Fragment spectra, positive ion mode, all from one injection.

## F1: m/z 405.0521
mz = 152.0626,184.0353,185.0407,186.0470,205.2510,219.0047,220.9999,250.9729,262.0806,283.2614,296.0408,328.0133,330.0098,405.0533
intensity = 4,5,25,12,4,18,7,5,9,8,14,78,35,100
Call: Likely formula C24H18ClS2 ([M]+, ion C24H18ClS2+). Confidence 0.84. It comes off at 10.1 min.
Assigned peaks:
- 185.0407 = C12H9S+
- 250.9729 = C12H8ClS2+
- 262.0806 = C18H14S+•
- 296.0408 = C18H13ClS+•
- 328.0133 = C18H13ClS2+•
- 405.0533 = C24H18ClS2+ (precursor)
Possible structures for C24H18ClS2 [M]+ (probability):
- Clc1ccc(Sc2ccc([S+](c3ccccc3)c3ccccc3)cc2)cc1 (in silico) 0.18
- (4-chlorophenyl)-phenyl-(4-phenylsulfanylphenyl)sulfanium, Clc1ccc([S+](c2ccccc2)c2ccc(Sc3ccccc3)cc2)cc1 0.08
- something else 0.74

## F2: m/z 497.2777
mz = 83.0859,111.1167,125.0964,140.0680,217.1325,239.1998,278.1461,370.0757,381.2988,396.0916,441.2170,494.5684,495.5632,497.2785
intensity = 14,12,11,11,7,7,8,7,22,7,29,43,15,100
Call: Composition C28H43NaO4P+; not identified further. Another ion of the same compound would help confirm this. It comes off at 9.4 min.

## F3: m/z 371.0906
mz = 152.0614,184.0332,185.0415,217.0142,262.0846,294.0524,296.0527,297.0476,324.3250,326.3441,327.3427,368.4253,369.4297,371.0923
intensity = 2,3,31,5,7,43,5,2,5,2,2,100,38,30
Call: Tentative composition C24H19S2+. Some main peaks are unassigned, so the spectrum may be mixed. It comes off at 10.6 min.

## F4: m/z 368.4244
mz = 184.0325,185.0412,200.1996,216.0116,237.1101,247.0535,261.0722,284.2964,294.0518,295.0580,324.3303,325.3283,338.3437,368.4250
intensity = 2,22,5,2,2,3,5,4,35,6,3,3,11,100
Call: Tentative composition C25H54N+. A better scan would help confirm this. It comes off at 10.7 min.

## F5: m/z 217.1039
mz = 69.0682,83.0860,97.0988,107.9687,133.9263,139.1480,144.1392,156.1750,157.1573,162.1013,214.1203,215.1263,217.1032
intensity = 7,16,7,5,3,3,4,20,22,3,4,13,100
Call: Low-mass fragments fit 162.1013 C9H12N3+. No formula scored well. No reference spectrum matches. It comes off at 10.3 min.

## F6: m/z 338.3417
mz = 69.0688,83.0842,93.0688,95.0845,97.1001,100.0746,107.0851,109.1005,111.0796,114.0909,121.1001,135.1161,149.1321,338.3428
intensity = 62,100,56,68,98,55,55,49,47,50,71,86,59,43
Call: Likely formula C22H43NO ([M+H]+, ion C22H44NO+). Confidence 0.94. It comes off at 10.2 min.
Assigned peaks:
- 69.0688 = C5H9+
- 83.0842 = C6H11+
- 93.0688 = C7H9+
- 95.0845 = C7H11+
- 97.1001 = C7H13+
- 100.0746 = C5H10NO+
- 107.0851 = C8H11+
- 109.1005 = C8H13+
- 111.0796 = C7H11O+
- 114.0909 = C6H12NO+
- 121.1001 = C9H13+
- 135.1161 = C10H15+
- 149.1321 = C11H17+
- 338.3428 = C22H44NO+ (precursor)

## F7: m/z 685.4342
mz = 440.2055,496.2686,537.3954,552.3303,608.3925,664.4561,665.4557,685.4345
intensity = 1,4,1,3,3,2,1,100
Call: Likely formula C42H63O4P ([M+Na]+, ion C42H63NaO4P+). Confidence 0.74. It comes off at 11.0 min.
Assigned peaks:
- 440.2055 = C24H34NaO4P+•
- 685.4345 = C42H63NaO4P+ (precursor)
Possible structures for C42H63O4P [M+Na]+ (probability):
- Tris(2,4-di-tert-butylphenyl)phosphate, CC(C)(C)c1ccc(OP(=O)(Oc2ccc(C(C)(C)C)cc2C(C)(C)C)Oc2ccc(C(C)(C)C)cc2C(C)(C)C)c(C(C)(C)C)c1 0.30
- something else 0.70

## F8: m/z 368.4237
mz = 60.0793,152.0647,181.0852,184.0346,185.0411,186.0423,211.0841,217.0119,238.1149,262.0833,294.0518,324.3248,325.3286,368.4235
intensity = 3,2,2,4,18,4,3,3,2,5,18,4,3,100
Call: Tentative composition C25H54N+. A better scan would help confirm this. It comes off at 10.3 min.

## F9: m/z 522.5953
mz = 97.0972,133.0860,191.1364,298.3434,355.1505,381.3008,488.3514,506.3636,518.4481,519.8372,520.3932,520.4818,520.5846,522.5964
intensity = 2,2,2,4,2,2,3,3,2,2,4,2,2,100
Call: Tentative composition C36H76N+. It comes off at 10.9 min.

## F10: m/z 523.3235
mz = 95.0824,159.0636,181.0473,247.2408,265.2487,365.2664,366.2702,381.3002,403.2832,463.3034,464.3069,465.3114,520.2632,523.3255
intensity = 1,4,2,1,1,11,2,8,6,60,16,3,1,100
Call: Tentatively 2,3-diacetyloxypropyl 12-acetyloxyoctadecanoate, CCCCCCC(CCCCCCCCCCC(=O)OCC(COC(C)=O)OC(C)=O)OC(C)=O or a related isomer (C27H48O8, [M+Na]+). Confidence 0.52. It comes off at 9.4 min.
Assigned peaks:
- 159.0636 = C7H11O4+
- 381.3002 = C23H41O4+
- 403.2832 = C25H39O4+
- 523.3255 = C27H48NaO8+ (precursor)
Possible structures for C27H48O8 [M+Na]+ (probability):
- 2,3-diacetyloxypropyl 12-acetyloxyoctadecanoate, CCCCCCC(CCCCCCCCCCC(=O)OCC(COC(C)=O)OC(C)=O)OC(C)=O 0.37
- 1,3-diacetyloxypropan-2-yl 12-acetyloxyoctadecanoate, CCCCCCC(CCCCCCCCCCC(=O)OC(COC(C)=O)COC(C)=O)OC(C)=O 0.07
- CCCCCCCC(CCCCCCCCCC(=O)OCC(COC(C)=O)OC(C)=O)OC(C)=O 0.06
- 2,3-diacetyloxypropyl 3-acetyloxyoctadecanoate, CCCCCCCCCCCCCCCC(CC(=O)OCC(COC(C)=O)OC(C)=O)OC(C)=O 0.03
- something else 0.47

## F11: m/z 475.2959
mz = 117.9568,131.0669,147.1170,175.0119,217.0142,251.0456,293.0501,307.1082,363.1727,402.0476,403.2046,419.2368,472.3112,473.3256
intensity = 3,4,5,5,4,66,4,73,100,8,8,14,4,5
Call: Tentatively bis(2,4-ditert-butylphenyl) hydrogen phosphate, CC(C)(C)c1ccc(OP(=O)(O)Oc2ccc(C(C)(C)C)cc2C(C)(C)C)c(C(C)(C)C)c1 (C28H43O4P, [M+H]+). Class: Organic phosphoric acids and derivatives. Confidence 0.57. It comes off at 9.4 min.
Assigned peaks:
- 147.1170 = C11H15+
- 251.0456 = C12H12O4P+
- 307.1082 = C16H20O4P+
- 363.1727 = C20H28O4P+
Possible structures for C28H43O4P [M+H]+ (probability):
- bis(2,4-ditert-butylphenyl) hydrogen phosphate, CC(C)(C)c1ccc(OP(=O)(O)Oc2ccc(C(C)(C)C)cc2C(C)(C)C)c(C(C)(C)C)c1 0.57
- something else 0.43

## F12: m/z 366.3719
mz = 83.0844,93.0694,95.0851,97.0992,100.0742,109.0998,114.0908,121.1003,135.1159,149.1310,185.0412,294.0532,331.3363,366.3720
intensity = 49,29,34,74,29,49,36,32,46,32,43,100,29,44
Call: Composition C24H48NO+; not identified further. Confidence 0.92. It comes off at 11.0 min.
Assigned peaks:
- 83.0844 = C6H11+
- 93.0694 = C7H9+
- 95.0851 = C7H11+
- 100.0742 = C5H10NO+
- 109.0998 = C8H13+
- 114.0908 = C6H12NO+
- 121.1003 = C9H13+
- 135.1159 = C10H15+
- 149.1310 = C11H17+
- 331.3363 = C24H43+ loss of H2O + NH3
- 366.3720 = C24H48NO+ (precursor)

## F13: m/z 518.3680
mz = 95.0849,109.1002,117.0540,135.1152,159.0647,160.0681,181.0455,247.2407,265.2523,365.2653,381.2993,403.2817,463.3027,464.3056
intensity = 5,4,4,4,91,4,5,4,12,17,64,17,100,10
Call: Composition C27H52NO8+; not identified further. Confidence 1.00. It comes off at 9.5 min.
Assigned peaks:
- 95.0849 = C7H11+
- 109.1002 = C8H13+
- 159.0647 = C7H11O4+
- 265.2523 = C18H33O+
- 381.2993 = C23H41O4+
- 403.2817 = C25H39O4+

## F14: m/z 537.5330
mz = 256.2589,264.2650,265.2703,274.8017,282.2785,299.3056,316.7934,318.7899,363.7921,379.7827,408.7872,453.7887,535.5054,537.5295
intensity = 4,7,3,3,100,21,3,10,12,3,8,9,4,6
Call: Tentatively N-[2-(hexadecanoylamino)ethyl]hexadecanamide, CCCCCCCCCCCCCCCC(=O)NCCNC(=O)CCCCCCCCCCCCCCC or a related isomer (C34H68N2O2, [M+H]+). Class: Fatty Acyls. Confidence 0.51. It comes off at 10.5 min.
Assigned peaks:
- 282.2785 = C18H36NO+
- 299.3056 = C18H39N2O+
- 537.5295 = C34H69N2O2+ (precursor)
Possible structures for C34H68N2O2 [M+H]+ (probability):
- N-[2-(hexadecanoylamino)ethyl]hexadecanamide, CCCCCCCCCCCCCCCC(=O)NCCNC(=O)CCCCCCCCCCCCCCC 0.32
- 18-(hexadecanoylamino)octadecanamide, CCCCCCCCCCCCCCCC(=O)NCCCCCCCCCCCCCCCCCC(N)=O 0.05
- N-[1-(hexadecanoylamino)ethyl]hexadecanamide, CCCCCCCCCCCCCCCC(=O)NC(C)NC(=O)CCCCCCCCCCCCCCC 0.04
- 2-pentyl-N-[2-(2-pentylundecanoylamino)ethyl]undecanamide, CCCCCCCCCC(CCCCC)C(=O)NCCNC(=O)C(CCCCC)CCCCCCCCC 0.03
- something else 0.56

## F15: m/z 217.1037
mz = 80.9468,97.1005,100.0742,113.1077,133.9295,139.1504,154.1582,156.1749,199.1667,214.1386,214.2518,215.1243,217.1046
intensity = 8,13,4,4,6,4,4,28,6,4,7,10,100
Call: No formula scored well. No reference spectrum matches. It comes off at 10.9 min.

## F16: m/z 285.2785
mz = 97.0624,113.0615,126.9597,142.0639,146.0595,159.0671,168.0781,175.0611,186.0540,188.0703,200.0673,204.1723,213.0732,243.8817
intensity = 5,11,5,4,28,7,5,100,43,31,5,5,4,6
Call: Tentative composition C18H37O2+. Some main peaks are unassigned, so the spectrum may be mixed. It comes off at 9.9 min.

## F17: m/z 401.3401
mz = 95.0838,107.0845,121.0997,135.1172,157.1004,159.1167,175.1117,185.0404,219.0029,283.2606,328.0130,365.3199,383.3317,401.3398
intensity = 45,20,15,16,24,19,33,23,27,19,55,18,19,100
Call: Likely formula C27H44O2 ([M+H]+, ion C27H45O2+). Confidence 0.98. It comes off at 9.8 min.
Assigned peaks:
- 107.0845 = C8H11+
- 121.0997 = C9H13+
- 135.1172 = C10H15+
- 157.1004 = C12H13+
- 159.1167 = C12H15+
- 175.1117 = C12H15O+
- 283.2606 = C18H35O2+
- 365.3199 = C27H41+ loss of 2 H2O
- 401.3398 = C27H45O2+ (precursor)
Possible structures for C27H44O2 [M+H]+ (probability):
- 7-Oxocholesterol, CC(C)CCCC(C)C1CCC2C3C(=O)C=C4CC(O)CCC4(C)C3CCC12C 0.30
- CC(C)CCCC(C)C1CCC2C3CC=C4CC(O)CC(=O)C4(C)C3CCC12C 0.06
- CC(C)CC=CC(C)C1CCC2C3CC=C4C(O)C(O)CCC4(C)C3CCC12C 0.06
- CC(C)CCCC(C)C1CCC2C3CC(=O)C4C(=O)CCCC4(C)C3CCC12C 0.06
- CC(C)CCCC(C)C1CCC2C3C(O)CC4=CCC(=O)CC4(C)C3CCC12C 0.05
- something else 0.47

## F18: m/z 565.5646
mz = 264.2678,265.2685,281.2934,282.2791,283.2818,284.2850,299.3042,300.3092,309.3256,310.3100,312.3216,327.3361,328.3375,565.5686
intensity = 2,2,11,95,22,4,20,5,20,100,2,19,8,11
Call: [M+H]+ of C36H72N2O2; probably N-[2-(hexadecanoylamino)ethyl]octadecanamide, CCCCCCCCCCCCCCCCCC(=O)NCCNC(=O)CCCCCCCCCCCCCCC or a near isomer. Class: Fatty Acyls. Confidence 0.73. It comes off at 10.7 min.
Assigned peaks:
- 281.2934 = C18H37N2+
- 282.2791 = C18H36NO+
- 299.3042 = C18H39N2O+
- 309.3256 = C20H41N2+
- 310.3100 = C20H40NO+
- 327.3361 = C20H43N2O+
- 565.5686 = C36H73N2O2+ (precursor)
Possible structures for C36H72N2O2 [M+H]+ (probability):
- N-[2-(hexadecanoylamino)ethyl]octadecanamide, CCCCCCCCCCCCCCCCCC(=O)NCCNC(=O)CCCCCCCCCCCCCCC 0.73
- something else 0.27

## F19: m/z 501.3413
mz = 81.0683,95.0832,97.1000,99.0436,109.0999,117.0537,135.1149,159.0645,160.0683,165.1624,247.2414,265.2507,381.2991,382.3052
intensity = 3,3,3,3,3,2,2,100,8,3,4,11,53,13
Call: Likely formula C27H48O8 ([M+H]+, ion C27H49O8+). Confidence 0.98. It comes off at 9.5 min.
Assigned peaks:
- 159.0645 = C7H11O4+
- 247.2414 = C18H31+
- 265.2507 = C18H33O+
- 381.2991 = C23H41O4+
Possible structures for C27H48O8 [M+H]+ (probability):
- 2,3-diacetyloxypropyl 12-acetyloxyoctadecanoate, CCCCCCC(CCCCCCCCCCC(=O)OCC(COC(C)=O)OC(C)=O)OC(C)=O 0.30
- CCCCCCCC(CCCCCCCCCC(=O)OCC(COC(C)=O)OC(C)=O)OC(C)=O 0.08
- 1,3-diacetyloxypropan-2-yl 12-acetyloxyoctadecanoate, CCCCCCC(CCCCCCCCCCC(=O)OC(COC(C)=O)COC(C)=O)OC(C)=O 0.05
- something else 0.57

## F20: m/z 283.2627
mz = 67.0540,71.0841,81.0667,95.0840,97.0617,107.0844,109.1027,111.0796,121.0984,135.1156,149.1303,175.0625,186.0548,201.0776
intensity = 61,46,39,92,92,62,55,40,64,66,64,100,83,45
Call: Likely formula C18H34O2 ([M+H]+, ion C18H35O2+). Some main peaks are unassigned, so the spectrum may be mixed. It comes off at 9.3 min.

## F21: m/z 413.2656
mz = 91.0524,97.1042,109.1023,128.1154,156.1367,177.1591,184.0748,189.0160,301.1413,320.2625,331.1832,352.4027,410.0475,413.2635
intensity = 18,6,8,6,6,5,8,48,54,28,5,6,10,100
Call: Tentatively Diisooctyl phthalate, CC(C)CCCCCOC(=O)c1ccccc1C(=O)OCCCCCC(C)C or a related isomer (C24H38O4, [M+Na]+). Confidence 0.56. It comes off at 10.1 min.
Assigned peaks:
- 189.0160 = C8H6NaO4+
- 301.1413 = C16H22NaO4+
- 413.2635 = C24H38NaO4+ (precursor)
Possible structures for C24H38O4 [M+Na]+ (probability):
- Dioctyl Phthalate, CCCCCCCCOC(=O)c1ccccc1C(=O)OCCCCCCCC 0.30
- Diisooctyl phthalate, CC(C)CCCCCOC(=O)c1ccccc1C(=O)OCCCCCC(C)C 0.09
- CCCCCCC(C)OC(=O)c1ccccc1C(=O)OC(C)CCCCCC 0.04
- bis(2-methylheptyl) benzene-1,2-dicarboxylate, CCCCCC(C)COC(=O)c1ccccc1C(=O)OCC(C)CCCCC 0.03
- something else 0.54

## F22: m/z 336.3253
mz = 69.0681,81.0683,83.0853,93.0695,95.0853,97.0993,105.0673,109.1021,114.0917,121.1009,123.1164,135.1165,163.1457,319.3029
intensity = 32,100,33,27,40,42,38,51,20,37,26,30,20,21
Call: Tentative composition C22H42NO+. A better scan would help confirm this. It comes off at 9.6 min.

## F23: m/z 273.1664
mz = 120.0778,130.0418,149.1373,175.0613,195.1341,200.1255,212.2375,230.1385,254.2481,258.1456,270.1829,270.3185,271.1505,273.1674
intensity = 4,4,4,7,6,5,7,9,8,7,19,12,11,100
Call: No formula scored well. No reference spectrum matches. It comes off at 10.9 min.

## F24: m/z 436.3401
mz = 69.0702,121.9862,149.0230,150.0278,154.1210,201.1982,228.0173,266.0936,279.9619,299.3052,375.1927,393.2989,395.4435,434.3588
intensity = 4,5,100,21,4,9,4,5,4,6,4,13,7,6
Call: Tentative composition C26H46NO4+. Confidence 0.87. It comes off at 10.1 min.
Assigned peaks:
- 69.0702 = C5H9+
- 149.0230 = C8H5O3+
- 154.1210 = C9H16NO+
- 393.2989 = C24H41O4+ loss of C2H5N

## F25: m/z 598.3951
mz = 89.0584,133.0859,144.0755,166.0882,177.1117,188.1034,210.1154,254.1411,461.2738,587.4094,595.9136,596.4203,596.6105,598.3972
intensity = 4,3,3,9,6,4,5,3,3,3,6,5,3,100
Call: Low-mass fragments fit 144.0755 C5H10N3O2+, 133.0859 C6H13O3+, 89.0584 C4H9O2+. Commonly read as 133.0859 (polyethylene glycol unit), 89.0584 (polyethylene glycol unit), though other structures fit. No formula scored well. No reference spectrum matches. It comes off at 9.8 min.

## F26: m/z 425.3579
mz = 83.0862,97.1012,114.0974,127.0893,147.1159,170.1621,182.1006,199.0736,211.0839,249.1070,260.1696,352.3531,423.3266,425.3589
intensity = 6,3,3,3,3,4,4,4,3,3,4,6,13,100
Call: Low-mass fragments fit 147.1159 C11H15+, 97.1012 C7H13+, 83.0862 C6H11+. No formula scored well. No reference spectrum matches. It comes off at 10.4 min.

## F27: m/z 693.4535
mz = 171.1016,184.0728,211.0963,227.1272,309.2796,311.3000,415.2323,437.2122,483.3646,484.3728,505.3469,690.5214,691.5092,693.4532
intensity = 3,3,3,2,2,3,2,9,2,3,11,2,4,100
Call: Low-mass fragments fit 171.1016 C9H15O3+. No formula scored well. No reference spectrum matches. It comes off at 9.9 min.

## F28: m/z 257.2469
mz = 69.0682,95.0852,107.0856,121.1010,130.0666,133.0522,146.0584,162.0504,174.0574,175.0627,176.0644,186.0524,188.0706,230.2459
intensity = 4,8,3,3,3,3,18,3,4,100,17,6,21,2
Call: Likely formula C16H32O2 ([M+H]+, ion C16H33O2+). Some main peaks are unassigned, so the spectrum may be mixed. It comes off at 9.1 min.

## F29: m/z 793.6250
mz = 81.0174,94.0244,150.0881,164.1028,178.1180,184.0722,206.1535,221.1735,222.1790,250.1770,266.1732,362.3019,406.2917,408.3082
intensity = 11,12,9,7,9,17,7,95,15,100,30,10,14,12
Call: Tentative composition C44H86N2NaO8+. Another ion of the same compound would help confirm this. Confidence 0.72. It comes off at 9.1 min.
Assigned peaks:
- 81.0174 = CH5O4+
- 150.0881 = C7H13NNaO+
- 164.1028 = C8H15NNaO+
- 206.1535 = C13H20NO+
- 221.1735 = C11H25O4+
- 250.1770 = C13H25NNaO2+

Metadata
Organism: Pseudomonas aeruginosa
Acquired on: impact
Medium: SCFM1 with 0.5% porcine gastric mucin
Time: 72 h
Strain: PAO1
Title: Porcine Gastric Mucin Impacts Pseudomonas aeruginosa Chemotype
